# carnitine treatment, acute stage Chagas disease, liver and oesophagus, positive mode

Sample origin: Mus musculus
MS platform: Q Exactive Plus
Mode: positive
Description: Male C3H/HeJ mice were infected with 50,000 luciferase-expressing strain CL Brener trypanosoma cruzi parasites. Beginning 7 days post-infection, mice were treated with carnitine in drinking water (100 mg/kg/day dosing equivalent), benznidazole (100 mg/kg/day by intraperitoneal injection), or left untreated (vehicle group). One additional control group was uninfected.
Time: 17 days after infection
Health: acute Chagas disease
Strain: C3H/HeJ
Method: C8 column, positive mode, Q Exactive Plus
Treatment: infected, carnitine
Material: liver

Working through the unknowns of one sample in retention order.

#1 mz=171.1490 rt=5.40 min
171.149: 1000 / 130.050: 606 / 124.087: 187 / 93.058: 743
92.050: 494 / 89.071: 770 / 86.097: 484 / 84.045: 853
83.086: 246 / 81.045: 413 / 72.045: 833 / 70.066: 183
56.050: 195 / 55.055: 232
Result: Ion formula probably C9H19N2O+. (p = 0.57).
Peak assignments: 55.055 C4H7+; 56.050 C3H6N+; 70.066 C4H8N+; 72.045 C3H6NO+ (loss of C6H13N); 81.045 C4H5N2+ (loss of C5H14O); 83.086 C6H11+ (loss of C3H8N2O); 84.045 C4H6NO+ (loss of C5H13N); 86.097 C5H12N+ (loss of C4H7NO); 89.071 C3H9N2O+ (loss of C6H10); 92.050 C6H6N+ (loss of C3H13NO); 93.058 C6H7N+•; 171.149 C9H19N2O+ (precursor)

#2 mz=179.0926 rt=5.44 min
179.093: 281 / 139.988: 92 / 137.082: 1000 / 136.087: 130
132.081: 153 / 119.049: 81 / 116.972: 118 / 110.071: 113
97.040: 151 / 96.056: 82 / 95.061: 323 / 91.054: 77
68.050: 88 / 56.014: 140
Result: Ion C8H11N4O+, likely [M+H]+ of C8H10N4O; structure open. (p = 0.79).
Peak assignments: 56.014 C2H2NO+; 68.050 C4H6N+; 95.061 C5H7N2+ (loss of C3H4N2O); 96.056 C4H6N3+ (loss of C4H5NO); 97.040 C4H5N2O+ (loss of C4H6N2); 110.071 C5H8N3+ (loss of C3H3NO); 136.087 C7H10N3+ (loss of HNCO); 137.082 C6H9N4+ (loss of C2H2O); 179.093 C8H11N4O+ (precursor)

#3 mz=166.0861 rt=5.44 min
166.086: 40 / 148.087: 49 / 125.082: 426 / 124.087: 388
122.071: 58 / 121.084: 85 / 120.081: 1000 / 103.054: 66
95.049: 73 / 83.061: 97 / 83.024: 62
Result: [M+H]+ of C9H11NO2, probably Phenylalanine, NC(Cc1ccccc1)C(=O)O. (p = 0.87).
Peak assignments: 95.049 C6H7O+ (loss of C3H5NO); 103.054 C8H7+ (loss of CH5NO2); 120.081 C8H10N+ phenylalanine immonium; 166.086 C9H12NO2+ (precursor)
Possible structures for C9H11NO2 [M+H]+ (probability): Phenylalanine, NC(Cc1ccccc1)C(=O)O 0.87; none of these 0.13

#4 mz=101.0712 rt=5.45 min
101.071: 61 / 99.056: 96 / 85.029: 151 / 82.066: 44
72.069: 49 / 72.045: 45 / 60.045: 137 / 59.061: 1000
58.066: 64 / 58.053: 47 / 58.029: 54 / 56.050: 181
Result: Ion C4H9N2O+, likely [M+H]+ of C4H8N2O; structure open. (p = 0.81).
Peak assignments: 56.050 C3H6N+ (loss of CH3NO); 58.029 C2H4NO+ (loss of C2H5N); 58.066 C3H8N+ (loss of HNCO); 59.061 C2H7N2+ (loss of C2H2O); 60.045 C2H6NO+ (loss of C2H3N); 72.045 C3H6NO+ (loss of CH3N); 101.071 C4H9N2O+ (precursor)

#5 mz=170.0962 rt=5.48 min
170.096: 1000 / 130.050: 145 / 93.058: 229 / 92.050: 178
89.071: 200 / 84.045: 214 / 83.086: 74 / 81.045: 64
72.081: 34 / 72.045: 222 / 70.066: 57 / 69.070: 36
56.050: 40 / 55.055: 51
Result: Composition C12H12N+; not identified further.

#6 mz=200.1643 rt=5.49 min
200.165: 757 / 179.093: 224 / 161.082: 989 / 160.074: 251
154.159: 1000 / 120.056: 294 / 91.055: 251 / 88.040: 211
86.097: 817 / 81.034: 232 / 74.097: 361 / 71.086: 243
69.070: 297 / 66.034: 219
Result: Ion C11H22NO2+, likely [M+H]+ of C11H21NO2; structure open. (p = 0.76).
Peak assignments: 66.034 C4H4N+; 69.070 C5H9+; 71.086 C5H11+; 74.097 C4H12N+; 81.034 C5H5O+; 86.097 C5H12N+; 88.040 C3H6NO2+; 91.055 C7H7+; 154.159 C10H20N+ (loss of CH2O2); 200.165 C11H22NO2+ (precursor)

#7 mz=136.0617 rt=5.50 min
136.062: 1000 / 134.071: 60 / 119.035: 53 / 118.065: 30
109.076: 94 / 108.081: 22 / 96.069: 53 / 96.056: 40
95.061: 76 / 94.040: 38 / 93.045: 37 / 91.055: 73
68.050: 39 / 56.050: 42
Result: Composition C5H6N5+; not identified further.

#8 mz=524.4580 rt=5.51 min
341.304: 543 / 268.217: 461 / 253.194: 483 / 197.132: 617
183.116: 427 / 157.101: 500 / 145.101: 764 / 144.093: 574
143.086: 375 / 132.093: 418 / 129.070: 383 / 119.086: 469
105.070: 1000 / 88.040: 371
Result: Fragments with one fitting formula: 157.101 C12H13+, 145.101 C11H13+, 143.086 C11H11+, 129.070 C10H9+, 119.086 C9H11+, 105.070 C8H9+, 88.040 C3H6NO2+. No confident formula. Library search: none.

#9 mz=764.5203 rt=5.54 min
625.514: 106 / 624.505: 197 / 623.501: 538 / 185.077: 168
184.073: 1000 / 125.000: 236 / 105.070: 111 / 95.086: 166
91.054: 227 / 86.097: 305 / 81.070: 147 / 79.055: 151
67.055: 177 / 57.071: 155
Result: Ion formula probably C43H75NO8P+. (p = 0.76).
Peak assignments: 57.071 C4H9+; 67.055 C5H7+; 79.055 C6H7+; 81.070 C6H9+; 86.097 C5H12N+; 91.054 C7H7+; 95.086 C7H11+; 105.070 C8H9+; 125.000 C2H6O4P+; 184.073 C5H15NO4P+

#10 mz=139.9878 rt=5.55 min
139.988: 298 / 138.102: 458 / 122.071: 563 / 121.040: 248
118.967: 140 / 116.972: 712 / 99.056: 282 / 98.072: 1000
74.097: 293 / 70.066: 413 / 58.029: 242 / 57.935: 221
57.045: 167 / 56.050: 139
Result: No confident formula. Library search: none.

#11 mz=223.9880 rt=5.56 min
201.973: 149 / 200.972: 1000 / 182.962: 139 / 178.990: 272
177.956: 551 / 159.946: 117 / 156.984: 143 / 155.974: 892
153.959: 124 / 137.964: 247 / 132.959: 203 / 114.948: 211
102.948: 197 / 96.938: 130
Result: Likely inorganic or metal-containing ion. (p = 0.80)

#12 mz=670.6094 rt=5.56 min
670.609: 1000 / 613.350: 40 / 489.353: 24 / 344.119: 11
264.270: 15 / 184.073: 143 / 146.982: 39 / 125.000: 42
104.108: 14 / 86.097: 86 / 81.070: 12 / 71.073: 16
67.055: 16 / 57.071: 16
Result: Fragments with one fitting formula: 104.108 C5H14NO+, 86.097 C5H12N+, 81.070 C6H9+, 67.055 C5H7+, 57.071 C4H9+. No confident formula. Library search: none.

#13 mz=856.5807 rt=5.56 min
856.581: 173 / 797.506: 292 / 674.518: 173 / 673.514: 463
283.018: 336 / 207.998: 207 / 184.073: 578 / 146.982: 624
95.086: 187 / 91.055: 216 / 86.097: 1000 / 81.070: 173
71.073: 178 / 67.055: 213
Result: Ion C48H84NNaO8P+, likely [M+Na]+ of C48H84NO8P; structure open. (p = 0.89).
Peak assignments: 67.055 C5H7+; 81.070 C6H9+; 86.097 C5H12N+; 91.055 C7H7+; 95.086 C7H11+; 146.982 C2H5NaO4P+; 207.998 C3H8NNaO6P+; 856.581 C48H84NNaO8P+ (precursor)

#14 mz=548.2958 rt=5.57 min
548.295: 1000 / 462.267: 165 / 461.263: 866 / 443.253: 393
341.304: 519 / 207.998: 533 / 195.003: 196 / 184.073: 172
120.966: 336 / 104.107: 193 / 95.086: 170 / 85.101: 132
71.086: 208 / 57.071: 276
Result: Composition C24H48NNaO9P+; not identified further. (p = 0.93).
Peak assignments: 57.071 C4H9+; 71.086 C5H11+; 85.101 C6H13+; 95.086 C7H11+; 104.107 C5H14NO+; 195.003 C3H9NaO6P+; 207.998 C3H8NNaO6P+; 341.304 C21H41O3+; 443.253 C21H41NaO6P+; 548.295 C24H48NNaO9P+ (precursor)

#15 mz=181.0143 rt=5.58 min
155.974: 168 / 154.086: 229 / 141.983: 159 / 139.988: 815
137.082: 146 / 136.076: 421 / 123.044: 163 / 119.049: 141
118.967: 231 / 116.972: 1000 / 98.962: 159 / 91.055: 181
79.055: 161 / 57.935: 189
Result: Likely inorganic or metal-containing ion. A better scan would help confirm this. (p = 0.78)
